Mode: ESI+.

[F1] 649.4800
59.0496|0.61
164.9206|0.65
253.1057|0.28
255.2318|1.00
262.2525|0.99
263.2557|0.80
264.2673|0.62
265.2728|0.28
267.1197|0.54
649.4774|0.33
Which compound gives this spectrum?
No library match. No formula scored well. Low-mass fragments fit 59.0496 C3H7O+. Observed at 431 s.

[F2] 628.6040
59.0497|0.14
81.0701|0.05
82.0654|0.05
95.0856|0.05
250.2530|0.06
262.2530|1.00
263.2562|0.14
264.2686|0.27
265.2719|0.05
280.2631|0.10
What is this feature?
Tentatively the lipid Cer 42:3;O2 (C42H79NO3, [M+H-H2O]+). Confidence 0.53. Observed at 431 s.
Peak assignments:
- 59.0497 C3H7O+
- 81.0701 C6H9+
- 82.0654 C5H8N+
- 95.0856 C7H11+
- 250.2530 C17H32N+
- 262.2530 C18H32N+
- 264.2686 C18H34N+
- 280.2631 C18H34NO+

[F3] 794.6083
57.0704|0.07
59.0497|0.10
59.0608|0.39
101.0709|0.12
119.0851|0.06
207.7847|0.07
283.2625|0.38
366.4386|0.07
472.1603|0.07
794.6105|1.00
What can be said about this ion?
Best ion formula, uncertain: C44H85NNaO9+. This ion alone may not settle the call. Observed at 431 s.

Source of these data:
Organism: Homo sapiens
MS platform: Q Exactive
Material: feces
Time: day 3
Method: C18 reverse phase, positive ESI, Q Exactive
Extract: ethanol-water (9:1)
